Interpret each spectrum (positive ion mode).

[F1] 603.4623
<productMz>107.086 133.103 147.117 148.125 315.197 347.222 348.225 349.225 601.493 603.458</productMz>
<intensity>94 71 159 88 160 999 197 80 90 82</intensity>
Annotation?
Likely formula C37H62O6 ([M+H]+, ion C37H63O6+). This scan alone may not settle the call. Eluted at 12.0 min.
Possible structures for C37H62O6 [M+H]+ (probability): CCCCCCCCCCCCCCCC(=O)OC(C)C=C(C)C(CCC(C)=CCc1oc(OC)c(C)c(=O)c1C)OC (in silico), p=11%; not listed, p=89%

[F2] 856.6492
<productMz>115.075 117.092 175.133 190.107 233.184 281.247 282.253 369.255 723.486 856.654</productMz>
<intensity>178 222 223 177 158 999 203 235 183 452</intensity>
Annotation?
Small ions: 117.092 C6H13O2+. Eluted at 11.4 min.

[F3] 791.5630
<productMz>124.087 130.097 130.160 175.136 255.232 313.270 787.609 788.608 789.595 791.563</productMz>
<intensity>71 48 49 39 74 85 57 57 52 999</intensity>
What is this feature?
Small ions: 130.160 C8H20N+, 130.097 C5H12N3O+. Eluted at 11.4 min.

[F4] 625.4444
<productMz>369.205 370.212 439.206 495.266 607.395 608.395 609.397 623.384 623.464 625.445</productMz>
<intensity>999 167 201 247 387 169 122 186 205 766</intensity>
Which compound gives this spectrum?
Ion formula probably C37H62NaO6+. Another ion of the same compound would help confirm this. Eluted at 12.0 min.

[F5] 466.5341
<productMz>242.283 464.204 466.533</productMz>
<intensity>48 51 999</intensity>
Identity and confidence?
Ion formula probably C32H68N+. Eluted at 11.9 min.

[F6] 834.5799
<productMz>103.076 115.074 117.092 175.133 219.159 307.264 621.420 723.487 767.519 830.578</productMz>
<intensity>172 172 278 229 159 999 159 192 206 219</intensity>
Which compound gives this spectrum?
Small ions: 103.076 C5H11O2+. Eluted at 11.6 min.

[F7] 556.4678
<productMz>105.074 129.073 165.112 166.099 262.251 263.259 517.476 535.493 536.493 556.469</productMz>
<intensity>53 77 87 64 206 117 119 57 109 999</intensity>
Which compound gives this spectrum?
Ion formula probably C34H63NNaO3+. Another ion of the same compound would help confirm this. Eluted at 11.5 min.

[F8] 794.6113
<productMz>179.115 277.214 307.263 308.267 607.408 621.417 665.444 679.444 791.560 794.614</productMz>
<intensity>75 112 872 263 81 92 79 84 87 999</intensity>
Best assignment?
No confident match or formula. Eluted at 11.7 min.

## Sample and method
Sample origin: Cyanobacteria
Mass spectrometer: maXis
Study design: A library of fractions from cyanobacterial collections was profiled by LC-MS/MS for natural product discovery on plates 32, 33 and 34. Runs are fractions of different collections plus solvent blanks; no experimental groups are compared.
Dataset: Cyanobacteria Plate 32 33 34
